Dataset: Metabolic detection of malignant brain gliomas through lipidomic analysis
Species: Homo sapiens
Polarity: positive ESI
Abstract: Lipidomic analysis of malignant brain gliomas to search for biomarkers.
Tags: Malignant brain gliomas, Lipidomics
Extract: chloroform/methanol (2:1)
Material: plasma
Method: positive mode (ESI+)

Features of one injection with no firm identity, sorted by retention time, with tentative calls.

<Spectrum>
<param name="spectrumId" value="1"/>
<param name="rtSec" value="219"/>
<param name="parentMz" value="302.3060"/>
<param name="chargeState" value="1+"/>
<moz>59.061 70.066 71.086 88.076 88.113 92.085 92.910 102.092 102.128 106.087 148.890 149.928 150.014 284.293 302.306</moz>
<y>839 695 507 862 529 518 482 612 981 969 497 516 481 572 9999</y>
<ann>"" "C4H8N+" "C5H11+" "C4H10NO+" "C5H14N+" "" "" "C5H12NO+" "C6H16N+" "C4H12NO2+ loss of C14H28" "" "" "" "" "precursor"</ann>
</Spectrum>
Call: Ion formula C18H40NO2+; adduct and structure open.
Possible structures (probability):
  0.30 stearic acid, CCCCCCCCCCCCCCCCCC(=O)O as [M+NH4]+
  0.18 2,2'-(Tetradecylimino)diethanol, CCCCCCCCCCCCCCN(CCO)CCO as [M+H]+
  0.52 not listed

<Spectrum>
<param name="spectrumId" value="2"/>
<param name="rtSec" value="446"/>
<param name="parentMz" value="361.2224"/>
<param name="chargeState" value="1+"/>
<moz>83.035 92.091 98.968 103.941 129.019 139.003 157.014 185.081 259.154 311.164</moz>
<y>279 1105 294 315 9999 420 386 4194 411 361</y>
<ann>"" "" "" "" "C5H5O4+" "" "" "C9H13O4+ loss of C9H20O3" "" ""</ann>
</Spectrum>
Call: Likely Tributyl citrate, CCCCOC(=O)CC(O)(CC(=O)OCCCC)C(=O)OCCCC or a close isomer (C18H32O7, [M+H]+).
Possible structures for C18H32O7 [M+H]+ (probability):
  0.40 Tributyl citrate, CCCCOC(=O)CC(O)(CC(=O)OCCCC)C(=O)OCCCC
  0.05 tris(2-methylpropyl) 2-hydroxypropane-1,2,3-tricarboxylate, CC(C)COC(=O)CC(O)(CC(=O)OCC(C)C)C(=O)OCC(C)C
  0.55 not listed

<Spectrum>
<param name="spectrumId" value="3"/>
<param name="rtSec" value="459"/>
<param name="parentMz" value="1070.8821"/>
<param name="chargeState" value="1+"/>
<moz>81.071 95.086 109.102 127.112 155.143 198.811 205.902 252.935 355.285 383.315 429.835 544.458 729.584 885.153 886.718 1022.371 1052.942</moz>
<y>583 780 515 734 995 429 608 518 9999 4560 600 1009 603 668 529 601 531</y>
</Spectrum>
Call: Ion formula C62H120NO12+; adduct and structure open. This ion alone may not settle the call.

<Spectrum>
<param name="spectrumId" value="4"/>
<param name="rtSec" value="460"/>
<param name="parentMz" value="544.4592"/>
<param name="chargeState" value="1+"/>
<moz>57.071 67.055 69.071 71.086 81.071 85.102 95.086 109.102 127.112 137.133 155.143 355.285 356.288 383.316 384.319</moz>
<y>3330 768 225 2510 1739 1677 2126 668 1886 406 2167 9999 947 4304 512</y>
<ann>"C4H9+" "C5H7+" "" "C5H11+" "C6H9+" "C6H13+" "C7H11+" "C8H13+" "C8H15O+" "C10H17+" "C10H19O+" "" "" "" ""</ann>
</Spectrum>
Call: Ion formula C31H62NO6+; adduct and structure open.

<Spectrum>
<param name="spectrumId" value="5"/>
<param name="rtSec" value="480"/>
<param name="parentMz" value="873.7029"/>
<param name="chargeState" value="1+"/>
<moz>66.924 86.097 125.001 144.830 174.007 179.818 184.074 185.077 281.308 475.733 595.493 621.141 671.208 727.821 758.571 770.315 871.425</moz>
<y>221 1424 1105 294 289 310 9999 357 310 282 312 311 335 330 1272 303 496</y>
<ann>"" "C5H12N+" "C2H6O4P+" "" "" "" "C5H15NO4P+" "" "" "" "" "" "" "" "C42H81NO8P+ loss of C7H17N" "" ""</ann>
</Spectrum>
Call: Likely formula C49H94NO8P ([M+NH4]+, ion C49H98N2O8P+).

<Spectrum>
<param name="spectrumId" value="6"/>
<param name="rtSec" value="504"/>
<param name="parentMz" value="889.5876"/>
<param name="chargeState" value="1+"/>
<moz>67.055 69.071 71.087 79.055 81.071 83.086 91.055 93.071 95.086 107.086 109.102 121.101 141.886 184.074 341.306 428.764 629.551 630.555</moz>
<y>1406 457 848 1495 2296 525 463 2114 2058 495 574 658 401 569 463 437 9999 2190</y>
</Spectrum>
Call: By mass alone: 121.101 C9H13+, 109.102 C8H13+, 95.086 C7H11+, 93.071 C7H9+, 83.086 C6H11+, 81.071 C6H9+, 79.055 C6H7+, 67.055 C5H7+. Formula: undetermined. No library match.

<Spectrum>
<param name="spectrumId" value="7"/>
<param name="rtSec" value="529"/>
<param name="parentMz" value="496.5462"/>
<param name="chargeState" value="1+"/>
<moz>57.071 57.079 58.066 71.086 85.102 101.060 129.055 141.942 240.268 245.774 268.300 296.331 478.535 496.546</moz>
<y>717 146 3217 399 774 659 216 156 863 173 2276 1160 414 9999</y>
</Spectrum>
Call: Ion formula C33H70NO+; adduct and structure open. A better scan would help confirm this.

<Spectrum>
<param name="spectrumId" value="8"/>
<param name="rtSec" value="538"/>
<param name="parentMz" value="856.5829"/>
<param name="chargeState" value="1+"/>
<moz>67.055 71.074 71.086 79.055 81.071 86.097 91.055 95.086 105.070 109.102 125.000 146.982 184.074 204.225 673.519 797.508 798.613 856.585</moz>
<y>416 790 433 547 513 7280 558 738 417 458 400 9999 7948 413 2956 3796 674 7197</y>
<ann>"C5H7+" "" "C5H11+" "C6H7+" "C6H9+" "C5H12N+" "C7H7+" "C7H11+" "C8H9+" "C8H13+" "" "C2H5NaO4P+" "" "" "" "" "" "precursor"</ann>
</Spectrum>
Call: Likely formula C48H84NO8P ([M+Na]+, ion C48H84NNaO8P+). Likely class: Glycerophospholipids.

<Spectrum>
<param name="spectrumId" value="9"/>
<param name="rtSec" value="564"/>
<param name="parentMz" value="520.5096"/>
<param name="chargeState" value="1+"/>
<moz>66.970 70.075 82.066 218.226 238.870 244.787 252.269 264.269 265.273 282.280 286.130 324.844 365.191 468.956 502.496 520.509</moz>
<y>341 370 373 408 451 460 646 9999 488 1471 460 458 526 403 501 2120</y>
<ann>"" "" "" "" "" "" "" "C18H34N+" "" "C18H36NO+" "" "" "" "" "" "precursor"</ann>
</Spectrum>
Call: Ion formula C34H66NO2+; adduct and structure open. A better scan would help confirm this.

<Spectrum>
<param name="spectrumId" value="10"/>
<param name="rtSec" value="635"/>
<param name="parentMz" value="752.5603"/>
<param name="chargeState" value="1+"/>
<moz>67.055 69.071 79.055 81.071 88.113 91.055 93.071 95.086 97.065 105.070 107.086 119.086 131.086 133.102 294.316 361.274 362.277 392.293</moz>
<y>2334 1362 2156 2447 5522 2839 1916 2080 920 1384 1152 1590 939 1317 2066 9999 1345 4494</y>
<ann>"C5H7+" "C5H9+" "C6H7+" "C6H9+" "C5H14N+" "C7H7+" "C7H9+" "C7H11+" "C6H9O+" "C8H9+" "C8H11+" "C9H11+" "C10H11+" "C10H13+" "" "" "" ""</ann>
</Spectrum>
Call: Ion formula C43H79NO7P+; adduct and structure open. Likely class: Glycerophospholipids.

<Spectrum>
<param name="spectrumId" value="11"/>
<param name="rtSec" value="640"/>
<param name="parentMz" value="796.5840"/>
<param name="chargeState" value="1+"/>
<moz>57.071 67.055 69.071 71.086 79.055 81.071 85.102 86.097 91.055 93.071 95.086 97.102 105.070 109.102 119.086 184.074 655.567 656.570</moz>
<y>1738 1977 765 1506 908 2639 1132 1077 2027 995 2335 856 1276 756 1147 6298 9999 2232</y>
<ann>"C4H9+" "C5H7+" "C5H9+" "C5H11+" "C6H7+" "C6H9+" "C6H13+" "C5H12N+" "C7H7+" "C7H9+" "C7H11+" "C7H13+" "C8H9+" "C8H13+" "C9H11+" "C5H15NO4P+" "" ""</ann>
</Spectrum>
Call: Ion formula C45H83NO8P+; adduct and structure open. Likely class: Glycerophospholipids.

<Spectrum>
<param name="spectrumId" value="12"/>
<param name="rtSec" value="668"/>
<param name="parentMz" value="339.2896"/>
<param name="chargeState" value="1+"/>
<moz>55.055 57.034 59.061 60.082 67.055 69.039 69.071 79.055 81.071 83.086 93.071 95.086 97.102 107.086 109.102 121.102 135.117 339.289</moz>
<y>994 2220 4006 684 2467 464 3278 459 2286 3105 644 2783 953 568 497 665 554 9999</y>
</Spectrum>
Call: By mass alone: 121.102 C9H13+, 109.102 C8H13+, 107.086 C8H11+, 97.102 C7H13+, 95.086 C7H11+, 93.071 C7H9+, 83.086 C6H11+, 81.071 C6H9+, 79.055 C6H7+, 69.071 C5H9+, 67.055 C5H7+. Formula: undetermined. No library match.

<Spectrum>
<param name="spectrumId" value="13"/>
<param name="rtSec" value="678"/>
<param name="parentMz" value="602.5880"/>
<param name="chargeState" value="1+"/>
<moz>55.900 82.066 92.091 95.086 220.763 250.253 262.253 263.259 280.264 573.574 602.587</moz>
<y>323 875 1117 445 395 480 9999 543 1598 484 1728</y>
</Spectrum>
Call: Ion formula C40H76NO2+; adduct and structure open.

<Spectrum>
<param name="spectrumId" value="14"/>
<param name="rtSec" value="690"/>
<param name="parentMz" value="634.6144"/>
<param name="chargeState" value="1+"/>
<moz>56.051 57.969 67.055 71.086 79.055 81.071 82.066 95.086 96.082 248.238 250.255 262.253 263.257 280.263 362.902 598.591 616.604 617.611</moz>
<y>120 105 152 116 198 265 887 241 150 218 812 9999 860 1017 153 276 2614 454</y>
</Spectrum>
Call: Ion formula C41H80NO3+; adduct and structure open.

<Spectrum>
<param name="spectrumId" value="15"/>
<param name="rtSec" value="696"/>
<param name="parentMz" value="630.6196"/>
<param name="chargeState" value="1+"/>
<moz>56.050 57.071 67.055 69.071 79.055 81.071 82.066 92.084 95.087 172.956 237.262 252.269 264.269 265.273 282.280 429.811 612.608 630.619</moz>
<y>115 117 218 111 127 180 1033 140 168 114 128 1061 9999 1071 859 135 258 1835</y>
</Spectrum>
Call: Ion formula C42H80NO2+; adduct and structure open.

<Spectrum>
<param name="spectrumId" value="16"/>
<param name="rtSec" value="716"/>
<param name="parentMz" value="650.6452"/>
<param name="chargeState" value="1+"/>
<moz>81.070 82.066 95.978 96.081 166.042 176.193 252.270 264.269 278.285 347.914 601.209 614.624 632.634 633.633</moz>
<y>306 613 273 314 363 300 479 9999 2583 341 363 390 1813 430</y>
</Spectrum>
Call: Ion formula C42H84NO3+; adduct and structure open.

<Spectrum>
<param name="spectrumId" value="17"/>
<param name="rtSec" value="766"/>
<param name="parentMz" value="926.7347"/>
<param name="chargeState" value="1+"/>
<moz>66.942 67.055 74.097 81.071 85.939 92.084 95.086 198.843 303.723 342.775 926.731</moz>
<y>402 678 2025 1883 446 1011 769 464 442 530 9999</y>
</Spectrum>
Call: Best ion formula, uncertain: C59H98NaO6+. What was isolated is the M+1 isotope of that ion.

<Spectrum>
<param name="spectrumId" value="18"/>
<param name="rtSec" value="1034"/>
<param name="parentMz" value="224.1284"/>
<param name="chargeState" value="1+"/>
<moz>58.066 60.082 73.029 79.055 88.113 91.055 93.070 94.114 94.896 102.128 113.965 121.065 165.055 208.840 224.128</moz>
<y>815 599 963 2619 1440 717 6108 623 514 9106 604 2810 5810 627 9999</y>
<ann>"C3H8N+ loss of C9H10O3" "C3H10N+ loss of C9H8O3" "C3H5O2+ loss of C9H13NO" "C6H7+ loss of C6H11NO3" "C5H14N+ loss of C7H4O3" "C7H7+ loss of C5H11NO3" "C7H9+ loss of C5H9NO3" "" "" "" "" "C8H9O+ loss of C4H9NO2" "C9H9O3+ loss of C3H9N" "" "precursor"</ann>
</Spectrum>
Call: Ion formula C12H18NO3+; adduct and structure open.
